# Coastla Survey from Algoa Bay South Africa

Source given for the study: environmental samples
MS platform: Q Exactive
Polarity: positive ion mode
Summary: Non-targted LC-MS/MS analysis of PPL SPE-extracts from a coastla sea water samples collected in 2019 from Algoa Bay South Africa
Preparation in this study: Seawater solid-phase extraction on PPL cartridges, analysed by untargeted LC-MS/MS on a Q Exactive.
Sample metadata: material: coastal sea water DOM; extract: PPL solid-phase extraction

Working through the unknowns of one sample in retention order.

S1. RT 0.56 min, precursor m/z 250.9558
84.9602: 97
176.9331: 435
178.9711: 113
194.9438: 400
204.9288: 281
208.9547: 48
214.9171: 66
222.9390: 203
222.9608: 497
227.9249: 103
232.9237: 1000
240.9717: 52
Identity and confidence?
Likely inorganic or metal-containing ion.

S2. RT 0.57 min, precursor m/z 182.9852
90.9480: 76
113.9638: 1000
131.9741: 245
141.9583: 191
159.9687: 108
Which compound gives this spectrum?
Likely inorganic or metal-containing ion.

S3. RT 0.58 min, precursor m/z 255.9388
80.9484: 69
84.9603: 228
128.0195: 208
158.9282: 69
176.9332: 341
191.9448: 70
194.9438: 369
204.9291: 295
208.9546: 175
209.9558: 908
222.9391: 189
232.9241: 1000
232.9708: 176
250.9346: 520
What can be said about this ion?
Likely inorganic or metal-containing ion.

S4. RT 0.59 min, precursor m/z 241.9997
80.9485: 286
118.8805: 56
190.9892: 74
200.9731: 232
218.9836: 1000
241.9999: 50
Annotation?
Likely inorganic or metal-containing ion.

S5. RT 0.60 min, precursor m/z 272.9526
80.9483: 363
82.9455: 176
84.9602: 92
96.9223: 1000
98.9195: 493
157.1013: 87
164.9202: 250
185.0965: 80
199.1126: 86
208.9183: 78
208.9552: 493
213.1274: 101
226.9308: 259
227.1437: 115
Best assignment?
Likely inorganic or metal-containing ion.

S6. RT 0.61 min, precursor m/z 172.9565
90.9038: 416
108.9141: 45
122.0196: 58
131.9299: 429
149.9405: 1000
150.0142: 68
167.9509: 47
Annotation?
Likely inorganic or metal-containing ion.

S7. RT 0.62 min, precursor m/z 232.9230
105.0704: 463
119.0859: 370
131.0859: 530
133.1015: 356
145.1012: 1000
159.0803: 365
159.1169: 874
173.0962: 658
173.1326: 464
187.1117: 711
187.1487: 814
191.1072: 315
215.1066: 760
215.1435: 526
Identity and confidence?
Likely inorganic or metal-containing ion. A better scan would help confirm this.

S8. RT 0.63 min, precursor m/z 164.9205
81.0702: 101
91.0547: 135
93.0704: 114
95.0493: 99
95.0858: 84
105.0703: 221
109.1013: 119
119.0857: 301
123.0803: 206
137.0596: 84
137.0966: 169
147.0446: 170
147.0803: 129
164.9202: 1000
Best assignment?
Formula: undetermined. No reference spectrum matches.

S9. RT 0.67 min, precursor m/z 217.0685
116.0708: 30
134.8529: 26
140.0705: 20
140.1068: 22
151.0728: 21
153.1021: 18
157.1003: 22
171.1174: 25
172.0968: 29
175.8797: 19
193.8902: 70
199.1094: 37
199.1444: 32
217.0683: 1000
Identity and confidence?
Likely inorganic or metal-containing ion. A better scan would help confirm this.

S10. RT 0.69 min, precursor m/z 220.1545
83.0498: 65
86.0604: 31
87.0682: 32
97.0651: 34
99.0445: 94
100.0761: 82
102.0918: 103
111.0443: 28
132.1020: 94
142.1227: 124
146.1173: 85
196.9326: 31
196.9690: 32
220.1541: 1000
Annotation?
Main product ions: 146.1173 C7H16NO2+, 142.1227 C8H16NO+, 132.1020 C6H14NO2+, 102.0918 C5H12NO+, 100.0761 C5H10NO+, 99.0445 C5H7O2+. Tentative composition C10H22NO4+.

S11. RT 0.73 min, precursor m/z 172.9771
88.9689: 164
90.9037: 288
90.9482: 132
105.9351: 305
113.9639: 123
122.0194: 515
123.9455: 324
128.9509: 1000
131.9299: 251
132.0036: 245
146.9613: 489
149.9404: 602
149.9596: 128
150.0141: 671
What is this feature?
Likely inorganic or metal-containing ion.

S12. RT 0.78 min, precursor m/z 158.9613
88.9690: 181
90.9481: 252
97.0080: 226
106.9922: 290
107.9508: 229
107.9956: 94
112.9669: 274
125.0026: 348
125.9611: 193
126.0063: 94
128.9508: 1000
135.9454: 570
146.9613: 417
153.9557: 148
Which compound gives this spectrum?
Likely inorganic or metal-containing ion.

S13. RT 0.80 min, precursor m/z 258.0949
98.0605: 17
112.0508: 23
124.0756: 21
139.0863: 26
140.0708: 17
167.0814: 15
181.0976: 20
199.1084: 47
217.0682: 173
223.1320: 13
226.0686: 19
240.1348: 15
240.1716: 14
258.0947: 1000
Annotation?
Precursor loses CH4O to 226.0686. Likely Methyl 2-acetamido-2-deoxy-glucopyranoside, COC1OC(CO)C(O)C(O)C1NC(C)=O or a close isomer (C9H17NO6, [M+Na]+). Likely class: Organooxygen compounds. This ion alone may not settle the call.

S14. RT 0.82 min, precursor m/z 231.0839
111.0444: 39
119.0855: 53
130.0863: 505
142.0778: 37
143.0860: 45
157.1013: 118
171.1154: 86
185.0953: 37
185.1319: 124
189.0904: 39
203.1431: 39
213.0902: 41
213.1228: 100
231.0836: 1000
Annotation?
Tentative composition C8H16NaO6+. This spectrum alone may not be enough to confirm it.

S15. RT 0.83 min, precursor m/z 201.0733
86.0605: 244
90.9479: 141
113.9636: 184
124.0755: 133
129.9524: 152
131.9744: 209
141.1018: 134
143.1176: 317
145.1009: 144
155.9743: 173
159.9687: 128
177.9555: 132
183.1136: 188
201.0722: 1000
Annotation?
Low-mass fragments fit 124.0755 C7H10NO+. Formula: undetermined. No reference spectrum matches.

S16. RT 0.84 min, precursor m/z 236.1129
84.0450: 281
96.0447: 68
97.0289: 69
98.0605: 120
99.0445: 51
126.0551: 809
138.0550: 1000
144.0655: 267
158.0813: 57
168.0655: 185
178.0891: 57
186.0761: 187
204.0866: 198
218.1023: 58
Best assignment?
Precursor loses CH4O to 204.0866. Fragments: 138.0550 C7H8NO2+, 126.0551 C6H8NO2+, 84.0450 C4H6NO+. Likely Methyl 2-acetamido-2-deoxy-glucopyranoside, COC1OC(CO)C(O)C(O)C1NC(C)=O or a close isomer (C9H17NO6, [M+H]+). Likely class: Organooxygen compounds.

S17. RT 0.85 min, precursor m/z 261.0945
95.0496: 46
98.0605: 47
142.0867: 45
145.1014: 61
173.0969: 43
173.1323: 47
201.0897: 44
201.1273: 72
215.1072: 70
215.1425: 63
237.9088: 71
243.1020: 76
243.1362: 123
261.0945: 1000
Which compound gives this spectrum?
Tentative composition C9H18NaO7+. A better scan would help confirm this.

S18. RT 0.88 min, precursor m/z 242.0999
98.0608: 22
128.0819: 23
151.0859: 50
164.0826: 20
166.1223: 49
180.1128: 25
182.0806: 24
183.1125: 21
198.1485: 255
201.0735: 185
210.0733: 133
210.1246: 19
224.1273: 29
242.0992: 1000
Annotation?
Precursor loses CH4O to 210.0733. The ion is C9H17NNaO5+. This ion alone may not settle the call.

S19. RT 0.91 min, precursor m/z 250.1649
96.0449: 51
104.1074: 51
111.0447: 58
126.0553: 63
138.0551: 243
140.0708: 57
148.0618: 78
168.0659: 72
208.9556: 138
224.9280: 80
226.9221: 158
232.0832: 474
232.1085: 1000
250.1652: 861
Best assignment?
Low-mass fragments fit 148.0618 C6H6N5+, 104.1074 C5H14NO+. Formula: undetermined. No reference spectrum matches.

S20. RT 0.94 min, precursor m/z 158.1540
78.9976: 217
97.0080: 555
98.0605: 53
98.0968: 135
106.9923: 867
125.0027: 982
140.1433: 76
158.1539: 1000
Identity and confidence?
Fragments: 140.1433 C9H18N+, 98.0968 C6H12N+. Likely formula C9H19NO ([M+H]+, ion C9H20NO+). Some main peaks are unassigned, so the spectrum may be mixed.

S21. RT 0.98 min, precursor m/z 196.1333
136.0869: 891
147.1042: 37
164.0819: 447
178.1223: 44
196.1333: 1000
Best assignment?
The ion is C11H18NO2+. A better scan would help confirm this.

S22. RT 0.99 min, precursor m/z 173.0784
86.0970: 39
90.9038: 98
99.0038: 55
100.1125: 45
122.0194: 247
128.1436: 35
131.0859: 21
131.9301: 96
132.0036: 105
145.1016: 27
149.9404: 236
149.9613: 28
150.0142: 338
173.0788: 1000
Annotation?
Formula: undetermined. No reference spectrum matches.

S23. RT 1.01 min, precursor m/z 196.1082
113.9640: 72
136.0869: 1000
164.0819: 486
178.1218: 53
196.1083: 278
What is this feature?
Precursor loses CH4O to 164.0819, C2H4O2 to 136.0869. Fragments: 164.0819 C8H10N3O+, 136.0869 C7H10N3+. Likely formula C9H13N3O2 ([M+H]+, ion C9H14N3O2+).
Ranked candidates for C9H13N3O2 [M+H]+: N-(4,6-dimethylpyrimidin-2-yl)-2-methoxyacetamide, COCC(=O)Nc1nc(C)cc(C)n1, p=10%; none of these, p=90%

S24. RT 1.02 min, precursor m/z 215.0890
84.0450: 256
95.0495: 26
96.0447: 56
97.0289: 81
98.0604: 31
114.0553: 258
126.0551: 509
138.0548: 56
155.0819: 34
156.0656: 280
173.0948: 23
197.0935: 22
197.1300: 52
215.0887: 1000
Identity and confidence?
Tentative composition C8H16NaO5+. This spectrum alone may not be enough to confirm it. Some main peaks are unassigned, so the spectrum may be mixed.

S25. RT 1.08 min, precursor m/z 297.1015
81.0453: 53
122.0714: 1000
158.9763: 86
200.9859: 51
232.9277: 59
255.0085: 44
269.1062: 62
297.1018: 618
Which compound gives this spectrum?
Assigned ions: 269.1062 C11H17N4O2S+, 122.0714 C6H8N3+, 81.0453 C4H5N2+. Tentative composition C12H17N4O3S+.

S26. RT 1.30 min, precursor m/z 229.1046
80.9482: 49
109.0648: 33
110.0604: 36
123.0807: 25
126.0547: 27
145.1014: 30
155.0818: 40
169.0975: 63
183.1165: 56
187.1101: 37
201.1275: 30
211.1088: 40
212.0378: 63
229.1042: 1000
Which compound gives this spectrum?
Tentative composition C9H18NaO5+. This spectrum alone may not be enough to confirm it.

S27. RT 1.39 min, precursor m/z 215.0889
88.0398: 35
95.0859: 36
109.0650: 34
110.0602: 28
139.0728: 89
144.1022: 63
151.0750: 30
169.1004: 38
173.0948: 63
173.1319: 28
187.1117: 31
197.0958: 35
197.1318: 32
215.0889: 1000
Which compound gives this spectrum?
Low-mass fragments fit 110.0602 C6H8NO+. Formula: undetermined. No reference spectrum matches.

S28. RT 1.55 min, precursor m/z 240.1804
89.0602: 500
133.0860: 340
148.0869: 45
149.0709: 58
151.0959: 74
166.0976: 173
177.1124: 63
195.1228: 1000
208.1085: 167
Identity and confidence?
Precursor loses C2H7N to 195.1228. Assigned ions: 195.1228 C8H19O5+, 89.0602 C4H9O2+. Likely 3,6,9,12-Tetraoxatetradecan-1-ol, CCOCCOCCOCCOCCO (C10H22O5, [M+NH4]+). Likely class: Organooxygen compounds.
Ranked candidates for C10H22O5 [M+NH4]+: 3,6,9,12-Tetraoxatetradecan-1-ol, CCOCCOCCOCCOCCO, p=71%; none of these, p=29%

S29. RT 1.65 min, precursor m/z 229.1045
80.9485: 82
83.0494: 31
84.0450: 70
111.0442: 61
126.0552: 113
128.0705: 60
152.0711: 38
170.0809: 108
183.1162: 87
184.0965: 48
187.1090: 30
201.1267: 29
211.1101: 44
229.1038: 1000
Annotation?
Low-mass fragments fit 152.0711 C8H10NO2+. Formula: undetermined. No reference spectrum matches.
